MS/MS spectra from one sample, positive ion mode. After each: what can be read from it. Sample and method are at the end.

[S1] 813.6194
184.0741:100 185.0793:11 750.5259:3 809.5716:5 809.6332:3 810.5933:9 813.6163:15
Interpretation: Likely the lipid PC 38:3 (C46H86NO8P, [M+H]+). The selected precursor is its M+1 isotope peak. Confidence 0.86. RT = 4.8 min

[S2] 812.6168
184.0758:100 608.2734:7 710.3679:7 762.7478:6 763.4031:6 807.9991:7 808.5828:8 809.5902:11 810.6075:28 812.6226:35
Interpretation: C46H87NO8P+; most likely C46H86NO8P as [M+H]+. No structure assigned. Likely class: Glycerophospholipids. Confidence 0.79. RT = 4.4 min

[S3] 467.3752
279.2282:19 371.3351:17[C26H43O+ loss of C2H8O4] 390.3387:16 403.3580:52[C27H47O2+ loss of CH2O2 + H2O] 413.3430:34[C28H45O2+ loss of 3 H2O] 414.3474:18 415.3582:17 431.3516:100[C28H47O3+ loss of 2 H2O] 432.3603:20 449.3624:21[C28H49O4+ loss of H2O]
Interpretation: Tentative composition C28H51O5+. Confidence 0.57. RT = 5.1 min

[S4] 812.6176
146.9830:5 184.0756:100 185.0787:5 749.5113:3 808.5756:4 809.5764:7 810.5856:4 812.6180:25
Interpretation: C46H87NO8P+; most likely C46H86NO8P as [M+H]+. No structure assigned. Likely class: Glycerophospholipids. Confidence 0.98. RT = 4.7 min

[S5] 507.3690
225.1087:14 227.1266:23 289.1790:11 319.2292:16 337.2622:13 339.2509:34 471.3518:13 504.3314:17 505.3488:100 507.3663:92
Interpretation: Tentative composition C28H52NaO6+. This scan alone may not settle the call. RT = 4.9 min

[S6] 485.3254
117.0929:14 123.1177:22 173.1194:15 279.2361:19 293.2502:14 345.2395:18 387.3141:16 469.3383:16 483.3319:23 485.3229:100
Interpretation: Tentative composition C28H46NaO5+. Another ion of the same compound would help confirm this. RT = 4.9 min

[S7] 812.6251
184.0740:100[C5H15NO4P+] 185.0778:8 186.0767:4 446.7049:3 750.5123:3 800.3100:4 808.5821:12 809.5782:7 810.5967:9
Interpretation: Likely the lipid PC 38:3 (C46H86NO8P, [M+H]+). This scan alone may not settle the call. Confidence 0.88. RT = 4.7 min

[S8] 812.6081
178.0055:7 184.0746:100[C5H15NO4P+] 626.5334:7 757.9192:7 797.2551:8 797.3718:10 808.5757:21 809.6431:7 810.6022:16 812.6172:23[precursor]
Interpretation: Likely the lipid PC 38:3 (C46H86NO8P, [M+H]+). This scan alone may not settle the call. Confidence 0.83. RT = 4.5 min

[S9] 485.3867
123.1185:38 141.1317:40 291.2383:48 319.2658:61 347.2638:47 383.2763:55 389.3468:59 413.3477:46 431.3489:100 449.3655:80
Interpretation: Losses from the precursor: 2 H2O to 449.3655. Low-mass fragments fit 123.1185 C9H15+. RT = 5.0 min

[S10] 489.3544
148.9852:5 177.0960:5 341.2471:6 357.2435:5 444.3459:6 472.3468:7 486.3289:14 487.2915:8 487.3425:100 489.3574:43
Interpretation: Tentative composition C30H49O5+. This scan alone may not settle the call. RT = 4.9 min

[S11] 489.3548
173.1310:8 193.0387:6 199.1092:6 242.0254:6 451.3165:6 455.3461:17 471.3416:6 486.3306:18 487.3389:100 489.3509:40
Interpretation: Tentative composition C30H49O5+. This scan alone may not settle the call. RT = 4.9 min

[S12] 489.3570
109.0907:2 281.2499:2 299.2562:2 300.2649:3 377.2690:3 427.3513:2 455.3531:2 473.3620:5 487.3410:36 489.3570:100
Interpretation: The ion is C30H49O5+. This scan alone may not settle the call. RT = 5.1 min

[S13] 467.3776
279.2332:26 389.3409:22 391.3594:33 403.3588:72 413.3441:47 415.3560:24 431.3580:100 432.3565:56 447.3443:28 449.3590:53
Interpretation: Tentative composition C28H51O5+. This scan alone may not settle the call. RT = 5.1 min

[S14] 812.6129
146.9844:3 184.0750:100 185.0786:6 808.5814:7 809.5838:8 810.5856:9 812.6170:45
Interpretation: Lipid PC 38:3 (C46H86NO8P, [M+H]+); chains and positions are not fixed. This scan alone may not settle the call. Confidence 0.93. RT = 4.9 min

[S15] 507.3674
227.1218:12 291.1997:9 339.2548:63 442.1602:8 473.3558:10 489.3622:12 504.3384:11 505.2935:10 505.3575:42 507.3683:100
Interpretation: Tentative composition C28H52NaO6+. This scan alone may not settle the call. RT = 5.0 min

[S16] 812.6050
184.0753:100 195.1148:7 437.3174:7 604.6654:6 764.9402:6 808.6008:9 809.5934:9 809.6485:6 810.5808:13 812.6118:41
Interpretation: A weak lead: PC 38:4, C46H84NO8P, [M+H]+. The selected precursor is its M+2 isotope peak. Confidence 0.53. RT = 4.5 min

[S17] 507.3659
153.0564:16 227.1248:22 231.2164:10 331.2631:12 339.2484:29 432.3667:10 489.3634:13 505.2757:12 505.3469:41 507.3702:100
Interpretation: Tentative composition C28H52NaO6+. This scan alone may not settle the call. RT = 5.0 min

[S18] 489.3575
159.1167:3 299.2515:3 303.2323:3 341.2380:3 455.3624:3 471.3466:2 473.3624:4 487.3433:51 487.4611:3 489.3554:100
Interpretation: Tentative composition C30H49O5+. RT = 5.0 min

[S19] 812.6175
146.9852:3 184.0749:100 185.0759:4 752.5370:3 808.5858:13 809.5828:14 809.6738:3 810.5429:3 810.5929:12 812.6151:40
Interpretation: C46H87NO8P+; most likely C46H86NO8P as [M+H]+. No structure assigned. Likely class: Glycerophospholipids. Confidence 0.97. RT = 4.8 min

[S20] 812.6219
184.0750:100 185.0836:6[C9H13O4+] 625.5225:3 626.5270:5[C37H73NO4P+] 749.5051:9 808.6185:8 809.5920:10 810.5981:13 812.6122:49[precursor]
Interpretation: Likely the lipid PC 38:3 (C46H86NO8P, [M+H]+). This scan alone may not settle the call. Confidence 0.89. RT = 4.7 min

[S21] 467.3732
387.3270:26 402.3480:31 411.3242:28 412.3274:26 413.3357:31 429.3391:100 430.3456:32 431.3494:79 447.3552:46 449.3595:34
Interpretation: Tentative composition C28H51O5+. This scan alone may not settle the call. RT = 5.0 min

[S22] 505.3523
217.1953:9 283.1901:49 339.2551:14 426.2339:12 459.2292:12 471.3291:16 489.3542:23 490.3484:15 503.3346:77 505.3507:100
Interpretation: Tentative composition C28H50NaO6+. This scan alone may not settle the call. RT = 4.9 min

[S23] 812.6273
184.0495:13 184.0733:100[C5H15NO4P+] 724.0004:9 796.0825:12 796.8162:9 798.8007:11 808.5645:20 809.5826:11 810.6766:9 812.6205:58[precursor]
Interpretation: A weak lead: PC 38:3, C46H86NO8P, [M+H]+. This scan alone may not settle the call. Confidence 0.67. RT = 4.5 min

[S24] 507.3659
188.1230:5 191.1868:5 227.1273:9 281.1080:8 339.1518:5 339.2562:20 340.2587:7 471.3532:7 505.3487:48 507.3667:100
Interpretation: Tentative composition C28H52NaO6+. This scan alone may not settle the call. RT = 5.0 min

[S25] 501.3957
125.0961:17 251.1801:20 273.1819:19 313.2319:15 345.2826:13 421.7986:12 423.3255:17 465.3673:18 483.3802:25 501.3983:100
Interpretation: Tentative composition C32H53O4+. This scan alone may not settle the call. RT = 5.1 min

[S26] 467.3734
175.1491:16[C13H19+] 401.3392:16 403.3539:26 413.3389:41 414.3509:21 415.3605:19 431.3524:100[C28H47O3+ loss of 2 H2O] 432.3599:24 447.3470:18 449.3622:22[C28H49O4+ loss of H2O]
Interpretation: Tentative composition C28H51O5+. Confidence 0.57. RT = 5.1 min

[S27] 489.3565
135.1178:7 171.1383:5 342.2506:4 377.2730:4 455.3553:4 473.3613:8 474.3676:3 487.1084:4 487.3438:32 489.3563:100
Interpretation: The ion is C30H49O5+. This scan alone may not settle the call. RT = 5.1 min

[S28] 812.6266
184.0756:100 185.0755:11 197.1387:8 508.2573:7 625.5219:12[C34H74O7P+] 749.5179:13 771.9048:16 799.8397:11 809.5867:16 810.5835:10
Interpretation: C46H87NO8P+; most likely C46H86NO8P as [M+H]+. No structure assigned. This scan alone may not settle the call. Confidence 0.72. RT = 4.5 min

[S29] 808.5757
125.0022:4[C2H6O4P+] 146.9853:5[C4H4O4P+] 184.0760:100 241.0723:4[C11H13O6+] 625.5101:7 650.5440:4 749.5245:9 750.5110:5 806.5663:4 808.5838:32[precursor]
Interpretation: Tentative composition C42H83NO11P+. Likely class: Glycerophospholipids. Confidence 0.58. RT = 4.8 min.
Chance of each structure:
CCCCCCCCCCCCCCCC(=O)OCC(COP(=O)([O-])OCC[N+](C)(C)C)OC(=O)CCCCCCCC1OOC(CCCCCCCC)O1 as [M+H]+: 0.38
CCCCCCCCCCCCCCCC(=O)OCC(COP(=O)(O)OCC[N+](C)(C)C)OC(=O)CCCCCCCC1OOOC1CCCCCCCC as [M]+: 0.05
other: 0.57

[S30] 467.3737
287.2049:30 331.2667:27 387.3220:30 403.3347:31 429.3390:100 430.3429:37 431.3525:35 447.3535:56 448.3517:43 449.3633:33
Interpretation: Tentative composition C28H51O5+. This scan alone may not settle the call. RT = 5.0 min

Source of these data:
Species: Homo sapiens
Acquired on: maXis
Preparation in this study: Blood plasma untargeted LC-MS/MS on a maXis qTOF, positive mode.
Method: LC-MS/MS positive mode maXis
Material: blood plasma
Time: 120 min after dosing
Treatment: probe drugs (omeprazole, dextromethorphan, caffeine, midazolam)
Clinical group: after antibiotics
Project: INN - Drug Metabolism Blood
